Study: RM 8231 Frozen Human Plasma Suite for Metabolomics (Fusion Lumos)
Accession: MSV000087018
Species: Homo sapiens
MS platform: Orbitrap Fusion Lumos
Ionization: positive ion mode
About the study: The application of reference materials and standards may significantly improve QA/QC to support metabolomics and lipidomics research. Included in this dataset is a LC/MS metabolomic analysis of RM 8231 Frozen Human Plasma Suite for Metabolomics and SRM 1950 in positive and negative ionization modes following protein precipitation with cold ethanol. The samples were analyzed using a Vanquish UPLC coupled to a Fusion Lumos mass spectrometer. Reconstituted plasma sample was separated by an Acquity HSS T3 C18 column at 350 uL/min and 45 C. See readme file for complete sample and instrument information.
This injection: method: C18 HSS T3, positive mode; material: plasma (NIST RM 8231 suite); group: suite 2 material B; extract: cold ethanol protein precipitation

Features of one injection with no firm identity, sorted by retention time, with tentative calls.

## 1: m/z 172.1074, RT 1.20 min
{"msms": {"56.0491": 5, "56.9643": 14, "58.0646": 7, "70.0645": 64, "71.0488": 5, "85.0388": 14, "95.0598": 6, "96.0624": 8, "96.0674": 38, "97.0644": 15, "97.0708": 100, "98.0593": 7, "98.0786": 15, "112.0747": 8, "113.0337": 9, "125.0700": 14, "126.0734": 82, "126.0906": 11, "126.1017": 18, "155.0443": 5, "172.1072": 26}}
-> Neutral losses: CH2O2 to 126.1017. The ion is C7H14N3O2+. This scan alone may not settle the call.

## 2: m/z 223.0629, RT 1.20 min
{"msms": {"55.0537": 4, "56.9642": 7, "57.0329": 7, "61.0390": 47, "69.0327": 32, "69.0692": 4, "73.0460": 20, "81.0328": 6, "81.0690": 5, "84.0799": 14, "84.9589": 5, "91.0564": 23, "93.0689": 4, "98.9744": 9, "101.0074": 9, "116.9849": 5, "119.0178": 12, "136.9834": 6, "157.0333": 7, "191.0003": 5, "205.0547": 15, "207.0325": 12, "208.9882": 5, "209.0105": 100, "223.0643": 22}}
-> Small ions: 84.0799 C5H10N+, 69.0327 C4H5O+, 57.0329 C3H5O+. Formula: undetermined. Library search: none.

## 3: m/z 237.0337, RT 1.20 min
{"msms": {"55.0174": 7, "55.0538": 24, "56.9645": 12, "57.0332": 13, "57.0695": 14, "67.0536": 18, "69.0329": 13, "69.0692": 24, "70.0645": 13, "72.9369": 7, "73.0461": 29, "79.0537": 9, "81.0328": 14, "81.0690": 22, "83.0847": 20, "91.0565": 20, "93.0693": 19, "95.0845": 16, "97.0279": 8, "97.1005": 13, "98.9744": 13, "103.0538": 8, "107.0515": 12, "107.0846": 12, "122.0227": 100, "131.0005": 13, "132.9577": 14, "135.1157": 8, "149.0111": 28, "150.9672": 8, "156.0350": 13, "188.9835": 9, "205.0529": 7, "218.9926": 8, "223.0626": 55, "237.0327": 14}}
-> Small ions: 81.0328 C5H5O+, 67.0536 C5H7+, 55.0538 C4H7+. Formula: undetermined. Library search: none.

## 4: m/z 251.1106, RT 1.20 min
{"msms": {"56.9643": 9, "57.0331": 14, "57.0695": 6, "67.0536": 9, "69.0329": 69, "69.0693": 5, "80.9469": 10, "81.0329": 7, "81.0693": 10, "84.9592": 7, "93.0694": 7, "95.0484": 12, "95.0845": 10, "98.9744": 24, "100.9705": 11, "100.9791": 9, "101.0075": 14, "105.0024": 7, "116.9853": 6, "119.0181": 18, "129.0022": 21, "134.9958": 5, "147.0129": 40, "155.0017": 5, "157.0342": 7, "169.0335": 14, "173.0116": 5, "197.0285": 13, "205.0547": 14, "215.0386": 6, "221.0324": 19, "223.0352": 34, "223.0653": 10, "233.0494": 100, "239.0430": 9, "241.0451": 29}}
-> The ion is C9H16N4NaO3+. This ion alone may not settle the call. Some main peaks are unassigned, so the spectrum may be mixed.

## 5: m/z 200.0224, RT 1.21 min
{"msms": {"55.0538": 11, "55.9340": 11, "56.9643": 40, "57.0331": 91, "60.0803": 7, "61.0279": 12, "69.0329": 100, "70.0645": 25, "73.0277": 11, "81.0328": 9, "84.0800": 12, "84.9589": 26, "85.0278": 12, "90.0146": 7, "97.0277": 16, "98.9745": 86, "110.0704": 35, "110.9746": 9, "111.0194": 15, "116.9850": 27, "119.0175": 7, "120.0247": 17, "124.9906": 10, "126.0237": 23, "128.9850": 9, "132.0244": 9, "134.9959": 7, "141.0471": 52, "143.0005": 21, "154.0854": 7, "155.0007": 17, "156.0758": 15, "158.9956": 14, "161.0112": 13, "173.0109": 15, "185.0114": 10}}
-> Neutral losses: HCN to 173.0109, CH3NO to 155.0007. Small ions: 97.0277 C5H5O2+, 69.0329 C4H5O+, 57.0331 C3H5O+. Formula: undetermined. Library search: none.

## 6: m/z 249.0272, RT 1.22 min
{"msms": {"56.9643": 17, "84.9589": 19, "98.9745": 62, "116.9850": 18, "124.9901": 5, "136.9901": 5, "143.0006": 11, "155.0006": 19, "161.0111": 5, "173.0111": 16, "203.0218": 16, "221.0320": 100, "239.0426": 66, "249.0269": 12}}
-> Probably not a sample metabolite as such: calcium adduct ion, CaC7H13O7+. (p = 0.95)

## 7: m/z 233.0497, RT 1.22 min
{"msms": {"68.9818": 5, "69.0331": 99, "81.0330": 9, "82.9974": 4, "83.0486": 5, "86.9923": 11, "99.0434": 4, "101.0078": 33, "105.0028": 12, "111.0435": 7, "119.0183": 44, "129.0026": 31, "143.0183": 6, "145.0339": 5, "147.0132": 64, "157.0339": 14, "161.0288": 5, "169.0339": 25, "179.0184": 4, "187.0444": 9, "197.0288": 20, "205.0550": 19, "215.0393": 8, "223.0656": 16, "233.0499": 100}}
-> Neutral losses: CO to 205.0550, 2 H2O to 197.0288, CH2O2 + H2O to 169.0339, C5H8O4 to 101.0078. Formula: undetermined. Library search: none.

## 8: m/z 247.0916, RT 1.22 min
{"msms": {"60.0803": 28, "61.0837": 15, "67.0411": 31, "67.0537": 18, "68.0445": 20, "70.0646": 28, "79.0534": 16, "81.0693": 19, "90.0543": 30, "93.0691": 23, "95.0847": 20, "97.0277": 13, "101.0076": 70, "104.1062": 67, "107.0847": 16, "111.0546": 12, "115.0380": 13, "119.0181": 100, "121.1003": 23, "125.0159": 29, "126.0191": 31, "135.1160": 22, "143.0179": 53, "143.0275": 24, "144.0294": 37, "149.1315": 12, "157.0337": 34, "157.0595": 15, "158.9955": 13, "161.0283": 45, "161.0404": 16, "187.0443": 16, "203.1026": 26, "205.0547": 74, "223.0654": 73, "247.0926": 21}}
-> The ion is C9H15N2O6+. This scan alone may not settle the call.

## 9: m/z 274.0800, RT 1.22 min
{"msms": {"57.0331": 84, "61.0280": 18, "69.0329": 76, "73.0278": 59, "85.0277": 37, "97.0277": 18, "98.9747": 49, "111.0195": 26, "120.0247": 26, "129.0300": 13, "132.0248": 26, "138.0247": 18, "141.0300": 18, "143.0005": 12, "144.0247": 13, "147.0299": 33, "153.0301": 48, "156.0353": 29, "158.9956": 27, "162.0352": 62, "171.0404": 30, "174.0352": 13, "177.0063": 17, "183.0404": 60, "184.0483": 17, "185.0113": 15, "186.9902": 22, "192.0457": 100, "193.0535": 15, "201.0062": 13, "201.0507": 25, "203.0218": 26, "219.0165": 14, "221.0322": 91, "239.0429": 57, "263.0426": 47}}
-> Neutral losses: H2O + NH3 to 239.0429. Small ions: 73.0278 C3H5O2+, 69.0329 C4H5O+, 57.0331 C3H5O+. Formula: undetermined. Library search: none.

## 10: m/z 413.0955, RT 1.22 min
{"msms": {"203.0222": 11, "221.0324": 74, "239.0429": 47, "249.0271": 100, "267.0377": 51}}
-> Neutral losses: C6H10O4 to 267.0377. Tentative formulas, best first: C11H27O12P2+ (score 0.68, explains 87%); C20H17N2O8+ (score 0.31, explains 80%). The first would be C11H26O12P2 as [M+H]+. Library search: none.

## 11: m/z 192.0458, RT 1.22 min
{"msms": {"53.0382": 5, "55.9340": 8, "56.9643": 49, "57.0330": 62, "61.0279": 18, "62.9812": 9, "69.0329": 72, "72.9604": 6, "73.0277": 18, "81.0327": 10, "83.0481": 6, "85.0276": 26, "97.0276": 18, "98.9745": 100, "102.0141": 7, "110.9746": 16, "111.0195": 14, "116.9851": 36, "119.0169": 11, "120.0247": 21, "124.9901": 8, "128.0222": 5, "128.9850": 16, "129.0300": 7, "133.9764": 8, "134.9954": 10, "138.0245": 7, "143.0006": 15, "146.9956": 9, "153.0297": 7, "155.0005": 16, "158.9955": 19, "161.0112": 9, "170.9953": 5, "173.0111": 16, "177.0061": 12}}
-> Small ions: 81.0327 C5H5O+, 61.0279 C2H5O2+, 53.0382 C4H5+. Formula: undetermined. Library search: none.

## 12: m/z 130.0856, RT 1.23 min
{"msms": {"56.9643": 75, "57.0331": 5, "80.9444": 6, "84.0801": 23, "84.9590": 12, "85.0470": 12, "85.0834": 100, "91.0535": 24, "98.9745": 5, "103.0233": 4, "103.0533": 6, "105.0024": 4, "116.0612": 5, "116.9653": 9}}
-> Neutral losses: CH2O2 to 84.0801. Ion C6H12NO2+, likely [M+H]+ of C6H11NO2; structure open. Some main peaks are unassigned, so the spectrum may be mixed.

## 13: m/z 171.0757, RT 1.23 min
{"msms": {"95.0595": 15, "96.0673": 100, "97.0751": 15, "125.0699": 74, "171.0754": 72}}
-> Neutral losses: CH2O2 to 125.0699, C2H2O3 to 97.0751. Tentatively 1-methyl-5-imidazolelactic acid, Cn1cncc1CC(O)C(=O)O (C7H10N2O3, [M+H]+). Class: Azoles. (p = 0.63).
Structure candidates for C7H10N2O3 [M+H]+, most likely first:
- 1-methyl-5-imidazolelactic acid, Cn1cncc1CC(O)C(=O)O 63%
- 2-hydroxy-3-(1-methylimidazol-4-yl)propanoic acid, Cn1cnc(CC(O)C(=O)O)c1 7%
- something else 30%

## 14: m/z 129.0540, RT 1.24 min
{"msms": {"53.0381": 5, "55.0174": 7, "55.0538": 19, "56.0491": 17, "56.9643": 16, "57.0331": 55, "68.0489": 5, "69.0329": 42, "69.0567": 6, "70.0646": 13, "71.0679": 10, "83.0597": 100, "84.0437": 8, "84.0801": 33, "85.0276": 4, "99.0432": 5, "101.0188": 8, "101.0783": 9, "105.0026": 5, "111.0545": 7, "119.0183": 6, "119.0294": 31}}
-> Neutral losses: C2H4O2 to 69.0329, C2H2O3 to 55.0538. Small ions: 83.0597 C4H7N2+, 69.0329 C4H5O+, 57.0331 C3H5O+. Formula: undetermined. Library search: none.

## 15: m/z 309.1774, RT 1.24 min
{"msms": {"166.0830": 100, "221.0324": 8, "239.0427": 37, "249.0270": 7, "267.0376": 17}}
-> Tentative composition C14H26N2NaO4+. (p = 0.51)

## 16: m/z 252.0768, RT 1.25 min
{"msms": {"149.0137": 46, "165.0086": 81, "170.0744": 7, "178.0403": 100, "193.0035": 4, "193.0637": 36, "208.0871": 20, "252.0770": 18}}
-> Neutral losses: CO2 to 208.0871. Tentatively Ergothioneine, C[N+](C)(C)C(Cc1cnc([S-])[nH]1)C(=O)O (C9H15N3O2S, [M+Na]+). Class: Carboxylic acids and derivatives. (p = 0.51).
Structure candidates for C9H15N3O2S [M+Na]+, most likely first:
- Ergothioneine, C[N+](C)(C)C(Cc1cnc([S-])[nH]1)C(=O)O 51%
- something else 49%
